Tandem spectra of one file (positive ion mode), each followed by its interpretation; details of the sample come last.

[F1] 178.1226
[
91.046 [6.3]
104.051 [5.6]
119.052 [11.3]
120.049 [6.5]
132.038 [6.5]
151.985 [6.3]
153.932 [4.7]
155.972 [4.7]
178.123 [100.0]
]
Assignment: Ion formula C11H16NO+; adduct and structure open. A better scan would help confirm this. Eluted at 10.5 min.

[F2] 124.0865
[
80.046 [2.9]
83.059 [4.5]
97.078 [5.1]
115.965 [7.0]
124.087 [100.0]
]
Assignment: Ion formula C6H10N3+; adduct and structure open. Eluted at 10.5 min.

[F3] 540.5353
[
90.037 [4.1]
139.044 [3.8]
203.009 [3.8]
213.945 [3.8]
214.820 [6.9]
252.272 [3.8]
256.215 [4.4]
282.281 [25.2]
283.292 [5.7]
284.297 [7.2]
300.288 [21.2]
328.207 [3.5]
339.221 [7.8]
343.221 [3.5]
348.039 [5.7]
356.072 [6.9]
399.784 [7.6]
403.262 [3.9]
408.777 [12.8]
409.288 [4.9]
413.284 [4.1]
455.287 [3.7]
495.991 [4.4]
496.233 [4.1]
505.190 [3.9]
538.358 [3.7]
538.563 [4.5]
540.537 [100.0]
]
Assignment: Ion formula probably C34H70NO3+. Eluted at 10.6 min.

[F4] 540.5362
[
81.068 [2.4]
135.108 [2.5]
147.117 [2.3] [C11H15+]
211.207 [2.4] [C14H27O+]
234.224 [2.6] [C16H28N+]
236.244 [2.9]
247.247 [2.5]
252.270 [2.2] [C17H34N+]
270.278 [4.4] [C17H36NO+]
282.279 [17.7] [C18H36NO+]
283.281 [5.7]
284.293 [9.9] [C18H38NO+]
286.279 [2.5]
300.292 [31.4] [C18H38NO2+]
301.294 [6.2]
339.232 [3.1]
349.023 [2.5]
369.168 [2.2]
389.370 [2.2]
399.767 [2.4]
400.273 [2.4]
420.284 [2.5]
497.733 [2.5]
501.723 [2.2]
519.774 [2.3]
525.098 [2.1]
538.482 [4.7]
540.536 [100.0] [precursor]
]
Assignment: Ion formula probably C34H70NO3+. A better scan would help confirm this. Estimated probability 0.80. Eluted at 10.0 min.

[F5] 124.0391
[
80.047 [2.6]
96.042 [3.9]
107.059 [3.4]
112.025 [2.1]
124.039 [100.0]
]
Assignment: Ion formula C6H6NO2+; adduct and structure open. Eluted at 9.9 min.

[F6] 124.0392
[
80.048 [3.4] [C5H6N+]
106.063 [2.9]
124.039 [100.0] [precursor]
]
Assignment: Likely formula C6H5NO2 ([M+H]+, ion C6H6NO2+). A better scan would help confirm this. Estimated probability 0.90. Eluted at 10.5 min.
Candidates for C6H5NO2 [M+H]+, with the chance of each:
nicotinic acid, O=C(O)c1cccnc1: 0.19
Isonicotinic acid, O=C(O)c1ccncc1: 0.04
something else: 0.77

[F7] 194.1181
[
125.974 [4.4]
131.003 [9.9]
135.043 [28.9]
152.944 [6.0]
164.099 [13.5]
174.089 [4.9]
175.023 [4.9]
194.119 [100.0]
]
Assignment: Ion formula C11H16NO2+; adduct and structure open. A better scan would help confirm this. Eluted at 9.9 min.

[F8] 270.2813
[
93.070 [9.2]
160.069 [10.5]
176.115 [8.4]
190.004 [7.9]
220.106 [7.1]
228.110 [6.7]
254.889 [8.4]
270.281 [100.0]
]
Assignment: Ion formula probably C17H36NO+. A better scan would help confirm this. Eluted at 10.4 min.

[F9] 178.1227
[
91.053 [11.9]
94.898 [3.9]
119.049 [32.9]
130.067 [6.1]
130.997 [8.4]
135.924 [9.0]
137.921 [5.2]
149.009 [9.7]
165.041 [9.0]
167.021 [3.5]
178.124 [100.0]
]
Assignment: Ion formula C11H16NO+; adduct and structure open. A better scan would help confirm this. Eluted at 10.0 min.

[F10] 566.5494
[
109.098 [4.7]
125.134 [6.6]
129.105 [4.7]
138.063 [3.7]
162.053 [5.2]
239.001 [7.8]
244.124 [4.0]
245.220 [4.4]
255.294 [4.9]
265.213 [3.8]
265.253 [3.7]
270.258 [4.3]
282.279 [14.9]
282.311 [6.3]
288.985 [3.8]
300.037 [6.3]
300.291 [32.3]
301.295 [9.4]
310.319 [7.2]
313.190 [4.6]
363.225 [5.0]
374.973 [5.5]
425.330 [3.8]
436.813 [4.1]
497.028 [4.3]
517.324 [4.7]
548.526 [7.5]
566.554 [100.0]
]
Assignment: Ion formula probably C36H72NO3+. Eluted at 10.4 min.

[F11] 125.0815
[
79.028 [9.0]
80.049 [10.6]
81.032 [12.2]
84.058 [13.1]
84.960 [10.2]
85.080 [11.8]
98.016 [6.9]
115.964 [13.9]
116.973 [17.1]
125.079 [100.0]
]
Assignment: Ion formula probably C5H9N4+. A better scan would help confirm this. Eluted at 10.4 min.

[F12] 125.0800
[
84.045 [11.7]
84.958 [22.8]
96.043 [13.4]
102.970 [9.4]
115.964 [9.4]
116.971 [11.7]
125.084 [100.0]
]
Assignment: Likely inorganic or metal-containing ion. A better scan would help confirm this. Estimated probability 0.65. Eluted at 9.9 min.

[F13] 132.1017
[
86.073 [2.2]
86.095 [100.0] [C5H12N+]
87.098 [6.5]
88.005 [3.4]
107.920 [2.5]
111.017 [4.1]
132.101 [95.9] [precursor]
]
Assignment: Likely Leucine, CC(C)CC(N)C(=O)O or a close isomer (C6H13NO2, [M+H]+). Class: Carboxylic acids and derivatives. Estimated probability 0.72. Eluted at 10.5 min.
Candidates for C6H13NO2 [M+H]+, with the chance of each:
Leucine, CC(C)CC(N)C(=O)O: 0.72
Isoleucine, CCC(C)C(N)C(=O)O: 0.05
something else: 0.23

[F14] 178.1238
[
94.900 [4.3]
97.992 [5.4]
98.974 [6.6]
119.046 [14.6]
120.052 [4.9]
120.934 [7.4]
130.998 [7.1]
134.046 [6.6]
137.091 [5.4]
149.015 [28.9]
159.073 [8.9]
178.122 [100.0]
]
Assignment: Ion formula probably C11H16NO+. A better scan would help confirm this. Eluted at 9.5 min.

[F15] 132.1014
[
86.095 [90.9] [C5H12N+]
87.096 [2.2]
97.011 [2.4]
106.018 [2.3]
111.019 [1.9]
132.101 [100.0] [precursor]
]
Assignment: Likely Leucine, CC(C)CC(N)C(=O)O or a close isomer (C6H13NO2, [M+H]+). Class: Carboxylic acids and derivatives. Estimated probability 0.72. Eluted at 10.2 min.
Candidates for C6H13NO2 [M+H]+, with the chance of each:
Leucine, CC(C)CC(N)C(=O)O: 0.72
Isoleucine, CCC(C)C(N)C(=O)O: 0.05
something else: 0.23

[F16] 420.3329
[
86.971 [6.2]
101.056 [7.4]
111.116 [3.8]
140.998 [3.1]
155.007 [6.0]
171.138 [100.0] [C10H19O2+]
172.148 [9.1]
173.925 [7.7]
180.961 [6.5]
181.087 [6.0] [C10H13O3+]
182.194 [5.0]
260.952 [6.5]
286.113 [5.3]
321.218 [10.8]
322.222 [4.1]
328.186 [5.3]
339.220 [20.1]
340.230 [4.8]
356.027 [4.6]
375.768 [5.3]
388.284 [8.2]
399.768 [10.6]
402.258 [6.5]
403.313 [5.0]
417.289 [2.9]
418.327 [3.4]
418.693 [4.3]
]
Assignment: Tentatively Triethylene glycol bis(2-ethylhexanoate), CCCCC(CC)C(=O)OCCOCCOCCOC(=O)C(CC)CCCC or a related isomer (C22H42O6, [M+NH4]+). Estimated probability 0.68. Eluted at 10.1 min.
Candidates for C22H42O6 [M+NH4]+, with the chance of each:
Triethylene glycol bis(2-ethylhexanoate), CCCCC(CC)C(=O)OCCOCCOCCOC(=O)C(CC)CCCC: 0.43
2-[2-(2-octanoyloxyethoxy)ethoxy]ethyl octanoate, CCCCCCCC(=O)OCCOCCOCCOC(=O)CCCCCCC: 0.04
something else: 0.53

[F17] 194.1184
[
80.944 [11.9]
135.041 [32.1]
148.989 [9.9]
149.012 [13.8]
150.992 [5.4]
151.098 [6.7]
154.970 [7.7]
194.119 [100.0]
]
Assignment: Ion formula C11H16NO2+; adduct and structure open. A better scan would help confirm this. Eluted at 10.4 min.

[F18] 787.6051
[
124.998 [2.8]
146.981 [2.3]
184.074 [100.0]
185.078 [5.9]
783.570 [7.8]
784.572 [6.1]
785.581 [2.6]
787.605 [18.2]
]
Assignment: Ion formula C44H85NO8P+; adduct and structure open. Class: Glycerophospholipids. What was isolated is the M+1 isotope of that ion. Estimated probability 0.95. Eluted at 10.6 min.

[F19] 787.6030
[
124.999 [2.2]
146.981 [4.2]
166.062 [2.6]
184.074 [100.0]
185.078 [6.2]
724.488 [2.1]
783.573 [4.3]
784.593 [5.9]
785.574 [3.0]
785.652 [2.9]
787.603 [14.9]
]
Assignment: Ion formula C44H85NO8P+; adduct and structure open. Class: Glycerophospholipids. What was isolated is the M+1 isotope of that ion. Estimated probability 0.94. Eluted at 9.9 min.

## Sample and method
MS platform: maXis
Run details: run type: blank
Dataset: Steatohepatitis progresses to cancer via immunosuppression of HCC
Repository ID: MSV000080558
